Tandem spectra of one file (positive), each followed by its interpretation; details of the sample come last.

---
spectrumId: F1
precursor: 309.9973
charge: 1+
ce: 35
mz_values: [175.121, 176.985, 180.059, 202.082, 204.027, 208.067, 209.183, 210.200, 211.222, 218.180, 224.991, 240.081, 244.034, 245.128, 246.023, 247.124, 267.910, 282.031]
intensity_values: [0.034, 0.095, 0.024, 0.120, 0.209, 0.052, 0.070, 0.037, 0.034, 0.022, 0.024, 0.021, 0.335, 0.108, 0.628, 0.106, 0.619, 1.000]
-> Reads as inorganic or metal-containing ion. This scan alone may not settle the call. Observed at 5.6 min.

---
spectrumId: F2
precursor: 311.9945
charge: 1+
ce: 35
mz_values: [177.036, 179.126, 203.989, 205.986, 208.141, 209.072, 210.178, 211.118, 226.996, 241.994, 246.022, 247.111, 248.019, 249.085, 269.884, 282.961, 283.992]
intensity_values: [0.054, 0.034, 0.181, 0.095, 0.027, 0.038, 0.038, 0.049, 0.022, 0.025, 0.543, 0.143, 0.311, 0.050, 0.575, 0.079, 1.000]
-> Reads as metal adduct ion. This scan alone may not settle the call. Observed at 5.6 min.

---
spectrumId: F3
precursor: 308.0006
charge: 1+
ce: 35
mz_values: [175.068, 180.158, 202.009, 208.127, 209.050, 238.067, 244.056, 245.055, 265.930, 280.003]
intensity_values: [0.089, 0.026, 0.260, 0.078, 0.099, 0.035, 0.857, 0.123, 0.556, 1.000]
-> Reads as inorganic or metal-containing ion. This scan alone may not settle the call. Observed at 5.6 min.

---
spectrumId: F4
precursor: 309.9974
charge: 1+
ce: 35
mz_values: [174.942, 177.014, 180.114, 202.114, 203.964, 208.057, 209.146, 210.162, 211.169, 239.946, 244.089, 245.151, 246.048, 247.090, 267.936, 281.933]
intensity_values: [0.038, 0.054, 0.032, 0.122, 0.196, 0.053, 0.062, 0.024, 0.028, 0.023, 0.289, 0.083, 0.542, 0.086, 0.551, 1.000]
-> Reads as inorganic or metal-containing ion. This scan alone may not settle the call. Observed at 5.6 min.

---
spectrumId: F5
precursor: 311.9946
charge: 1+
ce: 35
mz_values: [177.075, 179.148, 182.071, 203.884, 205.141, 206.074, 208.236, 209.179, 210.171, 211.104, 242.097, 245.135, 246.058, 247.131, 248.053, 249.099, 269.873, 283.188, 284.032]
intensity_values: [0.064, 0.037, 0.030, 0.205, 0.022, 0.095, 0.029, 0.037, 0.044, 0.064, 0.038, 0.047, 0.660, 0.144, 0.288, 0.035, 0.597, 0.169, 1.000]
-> Reads as metal adduct ion. This scan alone may not settle the call. Observed at 5.6 min.

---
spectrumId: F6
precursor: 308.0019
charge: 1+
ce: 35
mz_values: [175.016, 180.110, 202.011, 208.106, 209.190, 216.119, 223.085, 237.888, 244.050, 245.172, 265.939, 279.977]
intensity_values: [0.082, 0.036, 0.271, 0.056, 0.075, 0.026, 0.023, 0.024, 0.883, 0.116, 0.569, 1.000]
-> Reads as inorganic or metal-containing ion. This scan alone may not settle the call. Observed at 5.7 min.

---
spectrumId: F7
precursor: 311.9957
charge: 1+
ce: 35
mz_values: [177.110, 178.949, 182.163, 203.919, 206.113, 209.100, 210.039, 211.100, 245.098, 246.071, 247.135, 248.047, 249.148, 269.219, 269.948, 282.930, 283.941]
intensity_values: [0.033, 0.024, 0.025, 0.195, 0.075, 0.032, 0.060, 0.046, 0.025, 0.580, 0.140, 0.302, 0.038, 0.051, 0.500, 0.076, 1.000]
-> Reads as metal adduct ion. This scan alone may not settle the call. Observed at 5.7 min.

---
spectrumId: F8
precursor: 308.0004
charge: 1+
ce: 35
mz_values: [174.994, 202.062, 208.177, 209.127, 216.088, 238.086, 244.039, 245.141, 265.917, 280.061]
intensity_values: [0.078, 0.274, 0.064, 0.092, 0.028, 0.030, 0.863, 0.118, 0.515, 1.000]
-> Reads as inorganic or metal-containing ion. This scan alone may not settle the call. Observed at 5.7 min.

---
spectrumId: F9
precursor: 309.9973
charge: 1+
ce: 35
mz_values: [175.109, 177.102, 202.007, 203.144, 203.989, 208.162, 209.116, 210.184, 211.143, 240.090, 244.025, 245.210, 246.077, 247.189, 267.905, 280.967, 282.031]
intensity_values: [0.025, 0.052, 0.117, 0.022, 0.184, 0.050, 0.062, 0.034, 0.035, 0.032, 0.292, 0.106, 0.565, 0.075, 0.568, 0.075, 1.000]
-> Reads as inorganic or metal-containing ion. This scan alone may not settle the call. Observed at 5.7 min.

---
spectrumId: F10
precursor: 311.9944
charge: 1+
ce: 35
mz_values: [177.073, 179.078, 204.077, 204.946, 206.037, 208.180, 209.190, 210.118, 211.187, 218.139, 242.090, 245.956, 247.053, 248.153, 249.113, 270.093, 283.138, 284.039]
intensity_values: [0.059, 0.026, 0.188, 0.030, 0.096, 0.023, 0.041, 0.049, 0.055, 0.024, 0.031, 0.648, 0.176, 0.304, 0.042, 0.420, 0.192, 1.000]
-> Reads as metal adduct ion. This scan alone may not settle the call. Observed at 5.7 min.

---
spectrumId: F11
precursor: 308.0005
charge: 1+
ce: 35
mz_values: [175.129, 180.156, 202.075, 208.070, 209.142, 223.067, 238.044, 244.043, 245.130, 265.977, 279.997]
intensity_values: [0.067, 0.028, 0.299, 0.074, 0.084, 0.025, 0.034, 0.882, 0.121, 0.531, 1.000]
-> Reads as metal adduct ion. Observed at 5.7 min.

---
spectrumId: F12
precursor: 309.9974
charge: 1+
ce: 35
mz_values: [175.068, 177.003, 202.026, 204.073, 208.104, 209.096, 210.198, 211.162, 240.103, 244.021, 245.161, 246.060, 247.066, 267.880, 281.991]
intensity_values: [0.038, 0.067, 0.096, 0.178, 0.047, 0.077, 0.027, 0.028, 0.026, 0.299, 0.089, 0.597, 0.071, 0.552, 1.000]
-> Reads as inorganic or metal-containing ion. This scan alone may not settle the call. Observed at 5.7 min.

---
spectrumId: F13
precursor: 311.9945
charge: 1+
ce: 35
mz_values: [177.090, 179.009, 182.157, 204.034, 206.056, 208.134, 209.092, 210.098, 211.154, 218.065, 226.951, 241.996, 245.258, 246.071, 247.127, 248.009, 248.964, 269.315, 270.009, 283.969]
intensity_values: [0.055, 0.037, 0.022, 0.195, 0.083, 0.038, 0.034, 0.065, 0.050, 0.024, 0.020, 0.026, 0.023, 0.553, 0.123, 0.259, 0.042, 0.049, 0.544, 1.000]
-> Reads as metal adduct ion. This scan alone may not settle the call. Observed at 5.7 min.

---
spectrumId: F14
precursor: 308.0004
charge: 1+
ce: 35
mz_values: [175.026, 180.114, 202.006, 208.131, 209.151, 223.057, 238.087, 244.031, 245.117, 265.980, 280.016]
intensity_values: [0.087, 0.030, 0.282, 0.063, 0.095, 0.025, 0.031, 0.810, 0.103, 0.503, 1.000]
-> Reads as inorganic or metal-containing ion. This scan alone may not settle the call. Observed at 5.7 min.

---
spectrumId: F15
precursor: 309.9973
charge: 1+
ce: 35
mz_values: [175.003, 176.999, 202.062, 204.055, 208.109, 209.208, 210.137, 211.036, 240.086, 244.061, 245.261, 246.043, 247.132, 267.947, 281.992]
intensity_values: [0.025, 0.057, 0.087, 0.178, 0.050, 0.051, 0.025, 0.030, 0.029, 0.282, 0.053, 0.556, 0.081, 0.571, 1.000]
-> Reads as inorganic or metal-containing ion. This scan alone may not settle the call. Observed at 5.7 min.

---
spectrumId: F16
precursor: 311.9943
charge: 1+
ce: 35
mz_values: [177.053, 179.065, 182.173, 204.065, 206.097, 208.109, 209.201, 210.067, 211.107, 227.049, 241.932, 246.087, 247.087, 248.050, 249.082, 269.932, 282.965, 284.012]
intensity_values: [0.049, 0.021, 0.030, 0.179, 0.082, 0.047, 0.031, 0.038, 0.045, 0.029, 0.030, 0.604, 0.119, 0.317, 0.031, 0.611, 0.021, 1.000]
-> Reads as metal adduct ion. This scan alone may not settle the call. Observed at 5.8 min.

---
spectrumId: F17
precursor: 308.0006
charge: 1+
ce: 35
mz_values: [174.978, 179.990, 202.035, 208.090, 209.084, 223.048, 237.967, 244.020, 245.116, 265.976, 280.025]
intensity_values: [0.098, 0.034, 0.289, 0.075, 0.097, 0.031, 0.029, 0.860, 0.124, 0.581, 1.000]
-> Reads as inorganic or metal-containing ion. This scan alone may not settle the call. Observed at 5.8 min.

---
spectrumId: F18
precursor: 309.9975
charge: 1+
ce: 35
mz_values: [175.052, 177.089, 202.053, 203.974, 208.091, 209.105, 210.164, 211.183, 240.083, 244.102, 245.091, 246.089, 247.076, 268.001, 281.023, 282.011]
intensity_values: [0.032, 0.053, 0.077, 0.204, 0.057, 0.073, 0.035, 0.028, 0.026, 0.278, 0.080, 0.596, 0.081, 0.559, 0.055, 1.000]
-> Reads as inorganic or metal-containing ion. This scan alone may not settle the call. Observed at 5.8 min.

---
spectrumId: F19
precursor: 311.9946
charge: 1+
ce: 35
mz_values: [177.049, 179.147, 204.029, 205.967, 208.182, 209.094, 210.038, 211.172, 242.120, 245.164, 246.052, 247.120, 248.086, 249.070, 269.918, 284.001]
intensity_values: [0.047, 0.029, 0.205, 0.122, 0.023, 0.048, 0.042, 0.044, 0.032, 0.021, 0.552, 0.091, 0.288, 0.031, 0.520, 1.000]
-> Reads as metal adduct ion. This scan alone may not settle the call. Observed at 5.8 min.

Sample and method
Species named by the depositors: Brassica oleracea var. capitata
Acquired on: LTQ-FT (Thermo Fisher Scientific)
Run details: cultivar: Hatukoi; tissue: leaf; organism: Brassica oleracea var. capitata
Data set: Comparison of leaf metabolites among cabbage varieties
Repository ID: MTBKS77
